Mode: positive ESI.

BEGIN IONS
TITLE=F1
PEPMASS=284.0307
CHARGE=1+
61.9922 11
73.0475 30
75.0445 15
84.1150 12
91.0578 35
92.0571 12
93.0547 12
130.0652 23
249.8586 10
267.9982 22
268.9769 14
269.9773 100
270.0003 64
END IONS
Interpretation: Likely inorganic or metal-containing ion. This scan alone may not settle the call. RT = 8.2 min

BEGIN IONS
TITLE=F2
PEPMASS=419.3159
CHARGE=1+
57.0706 51 C4H9+
63.9782 4
71.0862 100 C5H11+
81.0512 4
85.1019 44 C6H13+
126.9572 4
138.1126 4
149.0234 77 C8H5O3+
220.0519 18
303.3368 6
END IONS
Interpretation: Ion C26H43O4+, likely [M+H]+ of C26H42O4; structure open. Likely class: Benzene and substituted derivatives. RT = 8.2 min.
Candidates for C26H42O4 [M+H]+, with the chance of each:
Diisononyl phthalate, CC(C)CCCCCCOC(=O)c1ccccc1C(=O)OCCCCCCC(C)C (0.30)
Bis(3,5,5-trimethylhexyl) phthalate, CC(CCOC(=O)c1ccccc1C(=O)OCCC(C)CC(C)(C)C)CC(C)(C)C (0.05)
bis(2,4-dimethylheptyl) benzene-1,2-dicarboxylate, CCCC(C)CC(C)COC(=O)c1ccccc1C(=O)OCC(C)CC(C)CCC (0.03)
not listed (0.62)

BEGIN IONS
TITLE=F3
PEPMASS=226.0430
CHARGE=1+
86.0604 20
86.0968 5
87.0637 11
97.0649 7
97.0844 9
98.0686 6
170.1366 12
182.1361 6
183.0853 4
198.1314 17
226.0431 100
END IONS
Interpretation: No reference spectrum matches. Formula: undetermined. RT = 8.1 min

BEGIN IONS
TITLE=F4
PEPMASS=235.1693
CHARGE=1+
53.0083 5
57.0705 48 C4H9+ (C11H14O2 lost)
73.8897 5
131.9074 5
179.1064 32 C11H15O2+ (C4H8 lost)
183.9741 5
222.2044 5
228.0207 6
235.1692 100 precursor
END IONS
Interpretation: [M+H]+ of C15H22O2; best candidate, uncertain: 3,5-Ditert-butyl-4-hydroxybenzaldehyde, CC(C)(C)c1cc(C=O)cc(C(C)(C)C)c1O. RT = 8.1 min.
Candidates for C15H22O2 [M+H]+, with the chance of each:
3,5-Ditert-butyl-4-hydroxybenzaldehyde, CC(C)(C)c1cc(C=O)cc(C(C)(C)C)c1O (0.52)
3,5-Di-tert-butylsalicylaldehyde, CC(C)(C)c1cc(C=O)c(O)c(C(C)(C)C)c1 (0.04)
not listed (0.44)

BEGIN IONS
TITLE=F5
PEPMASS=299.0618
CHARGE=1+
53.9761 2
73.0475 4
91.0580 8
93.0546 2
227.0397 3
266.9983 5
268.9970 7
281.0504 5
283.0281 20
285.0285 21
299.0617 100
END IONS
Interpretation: Likely metal adduct ion. RT = 8.2 min

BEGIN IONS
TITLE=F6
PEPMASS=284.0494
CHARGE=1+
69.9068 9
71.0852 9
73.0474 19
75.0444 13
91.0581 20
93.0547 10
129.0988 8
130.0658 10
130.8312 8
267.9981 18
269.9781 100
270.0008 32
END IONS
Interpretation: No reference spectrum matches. Formula: undetermined. Small ions: 130.0658 C9H8N+, 93.0547 C3H9O3+, 75.0444 C3H7O2+, 71.0852 C5H11+. RT = 8.3 min

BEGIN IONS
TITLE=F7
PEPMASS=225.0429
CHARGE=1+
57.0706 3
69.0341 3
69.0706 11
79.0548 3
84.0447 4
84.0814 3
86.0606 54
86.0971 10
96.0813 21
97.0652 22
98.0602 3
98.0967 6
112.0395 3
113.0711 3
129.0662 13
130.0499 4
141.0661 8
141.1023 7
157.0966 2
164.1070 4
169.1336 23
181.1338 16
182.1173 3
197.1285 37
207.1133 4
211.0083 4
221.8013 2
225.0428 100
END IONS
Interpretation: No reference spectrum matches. Formula: undetermined. Small ions: 113.0711 C5H9N2O+, 112.0395 C5H6NO2+, 97.0652 C6H9O+, 86.0606 C4H8NO+, 84.0447 C4H6NO+, 79.0548 C6H7+. RT = 8.3 min

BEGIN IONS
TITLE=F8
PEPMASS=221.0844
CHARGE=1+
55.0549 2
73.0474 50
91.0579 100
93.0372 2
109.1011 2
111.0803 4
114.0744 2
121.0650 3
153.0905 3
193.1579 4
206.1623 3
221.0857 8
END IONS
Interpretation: Likely metal adduct ion. This scan alone may not settle the call. RT = 8.3 min

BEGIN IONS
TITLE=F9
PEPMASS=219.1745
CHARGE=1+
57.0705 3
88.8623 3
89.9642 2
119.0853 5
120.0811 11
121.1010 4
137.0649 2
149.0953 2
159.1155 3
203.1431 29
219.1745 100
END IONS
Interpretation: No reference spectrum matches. Formula: undetermined. Small ions: 121.1010 C9H13+, 119.0853 C9H11+. RT = 8.4 min

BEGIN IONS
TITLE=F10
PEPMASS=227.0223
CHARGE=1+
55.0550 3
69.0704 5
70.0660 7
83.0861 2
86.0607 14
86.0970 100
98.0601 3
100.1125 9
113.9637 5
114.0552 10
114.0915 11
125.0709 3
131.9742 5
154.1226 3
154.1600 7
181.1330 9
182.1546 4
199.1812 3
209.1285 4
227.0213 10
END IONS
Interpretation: Likely inorganic or metal-containing ion. This scan alone may not settle the call. RT = 8.1 min

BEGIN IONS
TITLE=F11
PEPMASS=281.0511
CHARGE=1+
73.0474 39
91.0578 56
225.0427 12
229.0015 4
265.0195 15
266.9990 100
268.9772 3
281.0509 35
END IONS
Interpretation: Likely siloxane background ion. RT = 8.2 min

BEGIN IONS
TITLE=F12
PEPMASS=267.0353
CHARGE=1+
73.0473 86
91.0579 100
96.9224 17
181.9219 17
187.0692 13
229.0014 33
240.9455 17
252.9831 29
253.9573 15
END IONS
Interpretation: Likely metal adduct ion. This scan alone may not settle the call. RT = 8.2 min

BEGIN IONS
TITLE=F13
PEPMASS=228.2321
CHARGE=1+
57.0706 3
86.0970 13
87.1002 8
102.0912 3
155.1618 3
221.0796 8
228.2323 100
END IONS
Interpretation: Ion formula probably C14H30NO+. This scan alone may not settle the call. RT = 8.1 min

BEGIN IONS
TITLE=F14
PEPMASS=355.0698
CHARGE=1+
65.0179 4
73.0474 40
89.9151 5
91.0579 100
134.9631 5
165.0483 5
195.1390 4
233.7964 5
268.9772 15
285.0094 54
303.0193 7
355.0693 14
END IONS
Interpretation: Likely siloxane background ion. RT = 8.2 min

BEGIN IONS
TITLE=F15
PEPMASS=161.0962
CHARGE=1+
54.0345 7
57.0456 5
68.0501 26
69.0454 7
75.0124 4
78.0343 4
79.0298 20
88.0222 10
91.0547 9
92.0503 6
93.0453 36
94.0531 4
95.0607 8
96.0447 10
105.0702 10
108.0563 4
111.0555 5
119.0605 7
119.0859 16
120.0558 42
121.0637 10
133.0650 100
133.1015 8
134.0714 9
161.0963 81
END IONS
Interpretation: Ion formula probably C11H13O+. RT = 8.2 min

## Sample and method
Sample origin: Bacillus subtilis
Study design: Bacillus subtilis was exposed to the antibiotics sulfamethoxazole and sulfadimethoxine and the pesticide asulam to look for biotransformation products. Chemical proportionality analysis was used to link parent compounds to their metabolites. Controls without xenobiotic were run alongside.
Sample metadata: treatment: asulam
Study: ChemProp2-Xenobiotic Metabolism
Keywords: xenobiotic, sulfamethoxazole, sulfadimethoxine, asulam
